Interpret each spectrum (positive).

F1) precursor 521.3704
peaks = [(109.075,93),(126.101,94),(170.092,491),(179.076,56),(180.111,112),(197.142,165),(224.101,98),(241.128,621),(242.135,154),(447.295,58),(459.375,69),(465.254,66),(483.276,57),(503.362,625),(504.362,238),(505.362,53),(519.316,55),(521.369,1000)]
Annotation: Ion formula C28H49N4O5+; adduct and structure open. A better scan would help confirm this. RT 307 s.

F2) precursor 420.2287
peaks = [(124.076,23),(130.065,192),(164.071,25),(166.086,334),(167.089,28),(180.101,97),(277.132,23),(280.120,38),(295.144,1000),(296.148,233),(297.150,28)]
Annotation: Ion formula probably C25H30N3O3+. RT 310 s.
Peak formulas, by exact mass: 295.144 C18H19N2O2+; 180.101 C10H14NO2+; 166.086 C9H12NO2+; 130.065 C9H8N+

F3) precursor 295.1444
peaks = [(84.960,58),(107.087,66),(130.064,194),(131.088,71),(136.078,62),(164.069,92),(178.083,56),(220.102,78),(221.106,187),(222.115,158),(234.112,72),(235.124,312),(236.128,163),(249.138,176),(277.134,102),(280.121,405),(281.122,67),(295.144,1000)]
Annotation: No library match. No confident formula. Neutral losses: H2O to 277.134, CH2O2 to 249.138, C2H4O2 to 235.124. RT 310 s.

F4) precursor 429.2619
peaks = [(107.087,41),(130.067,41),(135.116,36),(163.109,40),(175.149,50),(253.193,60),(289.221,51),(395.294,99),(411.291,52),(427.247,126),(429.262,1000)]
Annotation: Ion formula probably C24H38NaO5+. RT 313 s.

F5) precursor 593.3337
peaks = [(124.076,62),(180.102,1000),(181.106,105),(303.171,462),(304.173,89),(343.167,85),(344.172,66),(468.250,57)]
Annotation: Tentatively Urobilinogen, CCC1=C(C)C(Cc2[nH]c(Cc3[nH]c(CC4NC(=O)C(C)=C4CC)c(C)c3CCC(=O)O)c(CCC(=O)O)c2C)NC1=O (C33H44N4O6, [M+H]+). Likely class: Tetrapyrroles and derivatives. RT 330 s.
Structure candidates for C33H44N4O6 [M+H]+, most likely first: Urobilinogen, CCC1=C(C)C(Cc2[nH]c(Cc3[nH]c(CC4NC(=O)C(C)=C4CC)c(C)c3CCC(=O)O)c(CCC(=O)O)c2C)NC1=O, p=0.65; CCC1=C(C)C(Cc2[nH]c(Cc3[nH]c(CC4NC(=O)C(CC)=C4C)c(C)c3CCC(=O)O)c(CCC(=O)O)c2C)NC1=O, p=0.06; something else, p=0.29
Peak formulas, by exact mass: 468.250 C26H34N3O5+; 303.171 C17H23N2O3+; 180.102 C10H14NO2+; 124.076 C7H10NO+

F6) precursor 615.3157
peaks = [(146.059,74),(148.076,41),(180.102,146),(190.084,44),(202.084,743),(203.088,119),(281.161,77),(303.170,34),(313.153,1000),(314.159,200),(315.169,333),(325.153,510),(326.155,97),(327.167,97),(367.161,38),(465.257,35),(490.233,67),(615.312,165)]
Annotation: Tentatively Urobilinogen, CCC1=C(C)C(Cc2[nH]c(Cc3[nH]c(CC4NC(=O)C(C)=C4CC)c(C)c3CCC(=O)O)c(CCC(=O)O)c2C)NC1=O (C33H44N4O6, [M+Na]+). Likely class: Tetrapyrroles and derivatives. RT 331 s.
Structure candidates for C33H44N4O6 [M+Na]+, most likely first: Urobilinogen, CCC1=C(C)C(Cc2[nH]c(Cc3[nH]c(CC4NC(=O)C(C)=C4CC)c(C)c3CCC(=O)O)c(CCC(=O)O)c2C)NC1=O, p=0.57; CCC1=C(C)C(Cc2[nH]c(Cc3[nH]c(CC4NC(=O)C(CC)=C4C)c(C)c3CCC(=O)O)c(CCC(=O)O)c2C)NC1=O, p=0.16; something else, p=0.27
Peak formulas, by exact mass: 615.312 C33H44N4NaO6+ precursor; 325.153 C17H22N2NaO3+; 315.169 C16H24N2NaO3+; 313.153 C16H22N2NaO3+; 281.161 C13H21N4O3+; 202.084 C10H13NNaO2+; 190.084 C9H13NNaO2+; 180.102 C10H14NO2+; 148.076 C9H10NO+

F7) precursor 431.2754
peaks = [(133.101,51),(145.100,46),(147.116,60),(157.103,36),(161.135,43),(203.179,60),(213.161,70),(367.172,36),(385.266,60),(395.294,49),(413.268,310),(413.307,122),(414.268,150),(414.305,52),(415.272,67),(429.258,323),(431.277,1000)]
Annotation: Ion formula C24H40NaO5+; adduct and structure open. A better scan would help confirm this. RT 332 s.

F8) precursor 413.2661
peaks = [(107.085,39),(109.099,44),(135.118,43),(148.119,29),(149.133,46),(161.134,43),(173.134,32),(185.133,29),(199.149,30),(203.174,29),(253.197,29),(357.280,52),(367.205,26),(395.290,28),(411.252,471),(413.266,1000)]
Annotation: Ion formula C24H38NaO4+; adduct and structure open. A better scan would help confirm this. RT 337 s.

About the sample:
Organism: Acinonyx jubatus
Instrument: maXis
Method: C18 UHPLC, maXis Q-TOF, positive mode
Extract: 50% methanol
Material: feces
Treatment: diet transition phase 1
Data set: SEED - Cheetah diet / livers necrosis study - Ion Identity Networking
Tags: cheetah, liver, diet, food, fecal
Accession: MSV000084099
